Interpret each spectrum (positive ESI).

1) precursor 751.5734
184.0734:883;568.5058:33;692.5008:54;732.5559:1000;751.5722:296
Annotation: C41H81N2NaO6P+; most likely C41H81N2O6P as [M+Na]+. No structure assigned. Estimated probability 0.71. Eluted at 6.0 min.
Peaks:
692.5008 = C38H72NNaO6P+ (loss of C3H9N)
751.5722 = C41H81N2NaO6P+ precursor

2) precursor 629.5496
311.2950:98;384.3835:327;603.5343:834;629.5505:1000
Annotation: Candidate ion formulas, none certain: C36H73N2O6+ (88% of fragment height). Eluted at 6.1 min.

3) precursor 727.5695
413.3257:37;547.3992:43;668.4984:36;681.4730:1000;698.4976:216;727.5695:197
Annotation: Best ion formula, uncertain: C39H81N2NaO6P+. Another ion of the same compound would help confirm this. Some main peaks are unassigned, so the spectrum may be mixed. Eluted at 6.1 min.

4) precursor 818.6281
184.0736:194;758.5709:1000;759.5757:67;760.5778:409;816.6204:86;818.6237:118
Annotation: Tentatively the lipid PS O-39:1 (C45H88NO9P, [M+H]+). Estimated probability 0.60. Eluted at 6.3 min.
Peaks:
184.0736 = C5H15NO4P+
758.5709 = C42H81NO8P+ (loss of C3H8O)

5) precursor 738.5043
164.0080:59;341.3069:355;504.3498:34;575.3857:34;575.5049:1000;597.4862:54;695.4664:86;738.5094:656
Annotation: Likely the lipid PE 34:2 (C39H74NO8P, [M+Na]+). Another ion of the same compound would help confirm this. Estimated probability 0.73. Eluted at 6.4 min.
Peaks:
164.0080 = C2H8NNaO4P+
341.3069 = C21H41O3+
597.4862 = C37H66NaO4+ (loss of C2H8NO4P)
695.4664 = C37H69NaO8P+ (loss of C2H5N)
738.5094 = C39H74NNaO8P+ precursor

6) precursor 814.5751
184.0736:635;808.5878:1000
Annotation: Best ion formula, uncertain: C46H82NNaO7P+. Another ion of the same compound would help confirm this. Eluted at 6.5 min.

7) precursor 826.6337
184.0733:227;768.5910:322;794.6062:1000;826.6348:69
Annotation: Best ion formula, uncertain: C47H89NO8P+. Estimated probability 0.75. Eluted at 6.6 min.
Peaks:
184.0733 = C5H15NO4P+
768.5910 = C44H83NO7P+ (loss of C3H6O)
794.6062 = C46H85NO7P+ (loss of CH4O)
826.6348 = C47H89NO8P+ precursor

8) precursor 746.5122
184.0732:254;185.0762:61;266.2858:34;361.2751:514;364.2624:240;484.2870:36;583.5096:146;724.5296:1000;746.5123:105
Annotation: The ion is C41H74NNaO7P+. Another ion of the same compound would help confirm this. Estimated probability 0.97. Eluted at 6.6 min.
Peaks:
361.2751 = C23H37O3+
746.5123 = C41H74NNaO7P+ precursor

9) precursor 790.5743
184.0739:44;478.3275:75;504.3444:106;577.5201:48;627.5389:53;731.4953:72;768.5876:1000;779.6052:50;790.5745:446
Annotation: Best ion formula, uncertain: C44H82NNaO7P+. Another ion of the same compound would help confirm this. Some main peaks are unassigned, so the spectrum may be mixed. Eluted at 6.7 min.

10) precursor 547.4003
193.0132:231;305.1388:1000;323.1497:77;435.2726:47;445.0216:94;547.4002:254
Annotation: C33H55O6+; most likely C33H54O6 as [M+H]+. No structure assigned. Estimated probability 0.96. Eluted at 6.8 min.
Peaks:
193.0132 = C9H5O5+
305.1388 = C17H21O5+
323.1497 = C17H23O6+
547.4002 = C33H55O6+ precursor
Ranked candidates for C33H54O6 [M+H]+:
Tris(2-ethylhexyl)trimellitate, CCCCC(CC)COC(=O)c1ccc(C(=O)OCC(CC)CCCC)c(C(=O)OCC(CC)CCCC)c1 30%
trioctyl benzene-1,2,4-tricarboxylate, CCCCCCCCOC(=O)c1ccc(C(=O)OCCCCCCCC)c(C(=O)OCCCCCCCC)c1 15%
tris(6-methylheptyl) benzene-1,2,4-tricarboxylate, CC(C)CCCCCOC(=O)c1ccc(C(=O)OCCCCCC(C)C)c(C(=O)OCCCCCC(C)C)c1 14%
none of these 41%

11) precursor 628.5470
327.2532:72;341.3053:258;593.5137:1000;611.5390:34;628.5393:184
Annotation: Best ion formula, uncertain: C37H74NO6+. Eluted at 6.8 min.
Peaks:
327.2532 = C19H35O4+
341.3053 = C21H41O3+
593.5137 = C37H69O5+ (loss of H2O + NH3)

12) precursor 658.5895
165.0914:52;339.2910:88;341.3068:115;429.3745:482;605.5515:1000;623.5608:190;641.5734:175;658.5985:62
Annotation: Candidate ion formulas, none certain: C41H76N3O3+ (64% of fragment height). Eluted at 6.9 min.

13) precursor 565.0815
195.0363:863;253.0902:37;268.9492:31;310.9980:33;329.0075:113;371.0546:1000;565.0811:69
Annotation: Candidate ion formulas, none certain: C16H27N2O16P2+ (100% of fragment height). Eluted at 7.0 min.

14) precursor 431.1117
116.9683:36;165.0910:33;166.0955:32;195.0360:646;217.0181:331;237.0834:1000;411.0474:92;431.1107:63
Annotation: Candidate ion formulas, none certain: C17H23N2O9S+ (82% of fragment height). Eluted at 7.0 min.

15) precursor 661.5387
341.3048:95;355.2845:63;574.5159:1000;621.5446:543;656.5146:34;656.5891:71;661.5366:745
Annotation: Likely inorganic or metal-containing ion. Estimated probability 0.65. Eluted at 7.1 min.

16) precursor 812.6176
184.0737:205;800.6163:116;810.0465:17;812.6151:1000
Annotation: C46H87NO8P+; most likely C46H86NO8P as [M+H]+. No structure assigned. Class: Glycerophospholipids. Estimated probability 0.90. Eluted at 7.1 min.
Peaks:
184.0737 = C5H15NO4P+
812.6151 = C46H87NO8P+ precursor

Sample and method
Organism or sample type: Mus musculus
Material: plasma
Method: QTOF positive mode
Time: 10.4 months of age
Treatment: control diet (maternal)
Study: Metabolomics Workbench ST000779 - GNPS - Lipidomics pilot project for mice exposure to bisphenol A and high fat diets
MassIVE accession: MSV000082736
